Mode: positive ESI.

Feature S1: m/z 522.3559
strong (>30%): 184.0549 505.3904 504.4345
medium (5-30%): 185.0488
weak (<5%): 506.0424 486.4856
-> Best ion formula, uncertain: C26H53NO7P+. A better scan would help confirm this. Some main peaks are unassigned, so the spectrum may be mixed. tR 7.5 min.

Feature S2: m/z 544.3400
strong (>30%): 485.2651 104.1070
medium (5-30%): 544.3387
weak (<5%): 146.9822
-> Likely the lipid LPC 18:1 (C26H52NO7P, [M+Na]+). This ion alone may not settle the call. tR 7.7 min.
Annotated peaks: 104.1070 = C5H14NO+ | 485.2651 = C23H43NaO7P+ (loss of C3H9N) | 544.3387 = precursor

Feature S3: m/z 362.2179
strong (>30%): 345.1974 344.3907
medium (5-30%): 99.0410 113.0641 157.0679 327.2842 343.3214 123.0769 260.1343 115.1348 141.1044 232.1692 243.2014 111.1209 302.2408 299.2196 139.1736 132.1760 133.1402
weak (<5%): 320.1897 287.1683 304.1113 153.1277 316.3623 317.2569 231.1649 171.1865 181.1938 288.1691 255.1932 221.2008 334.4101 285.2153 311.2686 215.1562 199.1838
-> Composition C17H32NO7+; not identified further. A better scan would help confirm this. tR 7.4 min.

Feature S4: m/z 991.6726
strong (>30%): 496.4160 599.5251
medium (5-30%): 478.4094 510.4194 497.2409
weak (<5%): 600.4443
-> Composition C48H101N2O14P2+; not identified further. A better scan would help confirm this. tR 7.5 min.
Annotated peaks: 478.4094 = C26H56NO6+ | 496.4160 = C33H54NO2+ | 510.4194 = C27H62NO3P2+ | 599.5251 = C36H71O6+

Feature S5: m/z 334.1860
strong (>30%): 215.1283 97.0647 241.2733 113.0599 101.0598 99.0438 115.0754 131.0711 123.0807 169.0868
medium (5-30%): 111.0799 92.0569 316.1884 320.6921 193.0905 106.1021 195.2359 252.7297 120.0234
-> Ion C15H28NO7+, likely [M+NH4]+ of C15H24O7; structure open. A better scan would help confirm this. tR 7.4 min.
Annotated peaks: 97.0647 = C6H9O+ | 99.0438 = C5H7O2+ | 101.0598 = C5H9O2+ | 111.0799 = C7H11O+ | 113.0599 = C6H9O2+ | 115.0754 = C6H11O2+ | 123.0807 = C8H11O+ | 131.0711 = C6H11O3+ | 169.0868 = C9H13O3+ | 215.1283 = C11H19O4+

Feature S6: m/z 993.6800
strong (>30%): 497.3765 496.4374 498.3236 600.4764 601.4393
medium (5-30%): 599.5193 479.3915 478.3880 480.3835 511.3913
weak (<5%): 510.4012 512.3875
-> Best ion formula, uncertain: C48H101N2O14P2+. The selected precursor is its M+2 isotope peak. tR 7.6 min.

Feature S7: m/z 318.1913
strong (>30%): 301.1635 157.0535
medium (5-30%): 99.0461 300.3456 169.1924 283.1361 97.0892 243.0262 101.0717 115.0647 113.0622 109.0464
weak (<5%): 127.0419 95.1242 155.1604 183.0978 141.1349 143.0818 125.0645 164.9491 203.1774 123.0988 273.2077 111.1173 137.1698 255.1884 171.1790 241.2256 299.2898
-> Composition C15H28NO6+; not identified further. A better scan would help confirm this. tR 7.4 min.

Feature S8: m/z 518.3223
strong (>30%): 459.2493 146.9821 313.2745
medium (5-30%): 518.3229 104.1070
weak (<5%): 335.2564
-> Tentatively the lipid LPC 16:0 (C24H50NO7P, [M+Na]+). tR 7.4 min.
Annotated peaks: 104.1070 = C5H14NO+ | 146.9821 = C2H5NaO4P+ | 313.2745 = C19H37O3+ | 459.2493 = C21H41NaO7P+ (loss of C3H9N) | 518.3229 = precursor

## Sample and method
Species: Homo sapiens
MS platform: LTQ Velos ETD
Study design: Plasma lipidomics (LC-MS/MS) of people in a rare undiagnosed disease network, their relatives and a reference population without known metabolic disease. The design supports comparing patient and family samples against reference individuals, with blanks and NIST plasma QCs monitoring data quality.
Method: LC-MS/MS lipidomics positive mode
Clinical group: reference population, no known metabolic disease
Material: blood plasma
Study: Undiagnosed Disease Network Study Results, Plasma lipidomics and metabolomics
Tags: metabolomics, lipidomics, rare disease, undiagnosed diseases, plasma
